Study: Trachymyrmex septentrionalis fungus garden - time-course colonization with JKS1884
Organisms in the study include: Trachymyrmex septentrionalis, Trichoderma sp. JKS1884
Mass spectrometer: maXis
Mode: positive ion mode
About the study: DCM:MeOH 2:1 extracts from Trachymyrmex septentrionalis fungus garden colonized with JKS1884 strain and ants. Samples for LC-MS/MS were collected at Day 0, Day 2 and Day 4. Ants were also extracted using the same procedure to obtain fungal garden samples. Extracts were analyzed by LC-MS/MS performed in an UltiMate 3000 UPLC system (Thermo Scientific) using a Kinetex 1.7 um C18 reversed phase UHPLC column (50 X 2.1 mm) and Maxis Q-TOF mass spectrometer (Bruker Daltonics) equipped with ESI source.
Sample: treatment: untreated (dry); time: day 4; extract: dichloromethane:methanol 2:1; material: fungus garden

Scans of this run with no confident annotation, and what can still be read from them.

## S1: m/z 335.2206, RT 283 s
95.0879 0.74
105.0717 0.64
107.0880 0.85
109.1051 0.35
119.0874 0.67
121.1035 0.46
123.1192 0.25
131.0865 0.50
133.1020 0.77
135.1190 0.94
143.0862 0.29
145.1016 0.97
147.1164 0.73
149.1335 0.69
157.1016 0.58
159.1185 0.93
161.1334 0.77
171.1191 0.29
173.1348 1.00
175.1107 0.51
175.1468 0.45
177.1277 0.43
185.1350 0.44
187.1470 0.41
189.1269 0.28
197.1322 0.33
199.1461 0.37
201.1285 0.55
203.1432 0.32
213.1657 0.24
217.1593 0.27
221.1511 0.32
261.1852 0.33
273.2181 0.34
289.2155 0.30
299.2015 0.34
The ion is C20H31O4+. This scan alone may not settle the call.

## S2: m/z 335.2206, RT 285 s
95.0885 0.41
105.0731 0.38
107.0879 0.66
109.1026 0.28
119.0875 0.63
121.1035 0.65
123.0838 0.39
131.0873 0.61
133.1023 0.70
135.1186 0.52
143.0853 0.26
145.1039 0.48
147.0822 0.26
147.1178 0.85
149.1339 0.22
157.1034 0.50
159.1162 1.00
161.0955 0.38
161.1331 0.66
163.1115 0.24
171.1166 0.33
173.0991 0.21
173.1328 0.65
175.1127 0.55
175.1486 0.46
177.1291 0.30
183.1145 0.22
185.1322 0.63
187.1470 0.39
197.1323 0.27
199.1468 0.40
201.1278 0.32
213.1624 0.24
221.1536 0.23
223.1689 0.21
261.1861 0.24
The ion is C20H31O4+. This scan alone may not settle the call.

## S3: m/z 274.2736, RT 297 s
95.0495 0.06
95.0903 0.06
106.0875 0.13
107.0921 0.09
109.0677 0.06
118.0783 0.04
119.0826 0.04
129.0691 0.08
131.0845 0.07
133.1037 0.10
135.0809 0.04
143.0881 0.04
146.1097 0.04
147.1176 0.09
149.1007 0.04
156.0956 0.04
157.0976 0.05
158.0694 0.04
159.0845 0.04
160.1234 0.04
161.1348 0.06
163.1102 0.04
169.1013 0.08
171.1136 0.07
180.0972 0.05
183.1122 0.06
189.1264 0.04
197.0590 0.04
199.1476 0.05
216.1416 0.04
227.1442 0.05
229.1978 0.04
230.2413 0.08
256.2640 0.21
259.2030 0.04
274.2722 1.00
Precursor loses H2O to 256.2640. Small ions: 106.0875 C4H12NO2+.

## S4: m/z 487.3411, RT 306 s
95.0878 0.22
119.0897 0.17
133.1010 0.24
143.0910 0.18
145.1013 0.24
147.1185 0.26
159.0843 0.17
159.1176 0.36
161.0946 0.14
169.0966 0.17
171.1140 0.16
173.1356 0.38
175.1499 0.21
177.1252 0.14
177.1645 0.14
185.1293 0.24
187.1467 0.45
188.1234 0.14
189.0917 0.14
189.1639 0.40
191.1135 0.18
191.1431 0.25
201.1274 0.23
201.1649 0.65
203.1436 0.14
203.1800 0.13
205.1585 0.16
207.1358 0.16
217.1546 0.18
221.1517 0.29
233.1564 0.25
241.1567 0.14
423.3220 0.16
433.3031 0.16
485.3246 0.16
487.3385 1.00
Small ions: 159.1176 C12H15+, 147.1185 C11H15+, 145.1013 C11H13+.

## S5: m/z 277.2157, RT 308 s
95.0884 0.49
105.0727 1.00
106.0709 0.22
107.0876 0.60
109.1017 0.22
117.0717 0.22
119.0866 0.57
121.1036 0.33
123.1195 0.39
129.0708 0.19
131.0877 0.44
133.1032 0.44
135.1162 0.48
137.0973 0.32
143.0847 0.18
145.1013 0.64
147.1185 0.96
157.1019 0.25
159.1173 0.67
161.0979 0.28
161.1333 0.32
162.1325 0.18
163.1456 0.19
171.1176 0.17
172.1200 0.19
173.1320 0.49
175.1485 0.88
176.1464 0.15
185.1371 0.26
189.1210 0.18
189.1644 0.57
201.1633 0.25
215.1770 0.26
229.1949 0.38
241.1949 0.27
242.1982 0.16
The ion is C18H29O2+.

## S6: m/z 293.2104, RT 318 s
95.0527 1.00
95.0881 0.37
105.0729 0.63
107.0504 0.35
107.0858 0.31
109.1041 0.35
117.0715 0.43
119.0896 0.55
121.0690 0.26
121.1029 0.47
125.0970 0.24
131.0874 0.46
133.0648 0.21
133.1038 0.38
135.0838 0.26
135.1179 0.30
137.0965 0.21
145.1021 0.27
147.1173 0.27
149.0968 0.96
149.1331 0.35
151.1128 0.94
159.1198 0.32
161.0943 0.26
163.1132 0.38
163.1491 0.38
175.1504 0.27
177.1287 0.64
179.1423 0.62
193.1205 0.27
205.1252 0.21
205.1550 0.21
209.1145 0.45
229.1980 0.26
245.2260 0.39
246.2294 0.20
The ion is C18H29O3+.

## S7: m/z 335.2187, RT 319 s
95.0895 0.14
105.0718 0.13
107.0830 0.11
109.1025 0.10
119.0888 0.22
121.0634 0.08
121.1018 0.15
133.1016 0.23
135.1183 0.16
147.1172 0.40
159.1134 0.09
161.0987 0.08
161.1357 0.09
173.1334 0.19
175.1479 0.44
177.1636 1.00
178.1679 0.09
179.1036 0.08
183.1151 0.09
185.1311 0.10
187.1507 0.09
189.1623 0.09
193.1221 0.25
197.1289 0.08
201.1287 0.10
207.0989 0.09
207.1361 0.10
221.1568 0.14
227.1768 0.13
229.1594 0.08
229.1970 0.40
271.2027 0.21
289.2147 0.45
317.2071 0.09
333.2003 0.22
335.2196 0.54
Tentative formulas, best first: C15H31N2O6+ (score 0.12, explains 72%); C18H32NaO4+ (score 0.10, explains 71%). Precursor loses CH2O2 to 289.2147. Small ions: 135.1183 C10H15+, 133.1016 C10H13+, 121.1018 C9H13+, 109.1025 C8H13+.

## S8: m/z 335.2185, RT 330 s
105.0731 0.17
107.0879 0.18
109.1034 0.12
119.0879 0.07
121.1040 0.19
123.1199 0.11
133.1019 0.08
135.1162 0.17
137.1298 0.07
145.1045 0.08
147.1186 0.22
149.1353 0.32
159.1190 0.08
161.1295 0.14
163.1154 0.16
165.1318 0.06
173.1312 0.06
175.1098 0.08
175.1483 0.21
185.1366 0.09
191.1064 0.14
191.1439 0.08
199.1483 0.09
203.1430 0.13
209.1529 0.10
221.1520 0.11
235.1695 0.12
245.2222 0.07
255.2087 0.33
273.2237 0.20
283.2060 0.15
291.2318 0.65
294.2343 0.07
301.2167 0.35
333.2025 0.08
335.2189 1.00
Tentative composition C18H32NaO4+. This scan alone may not settle the call.
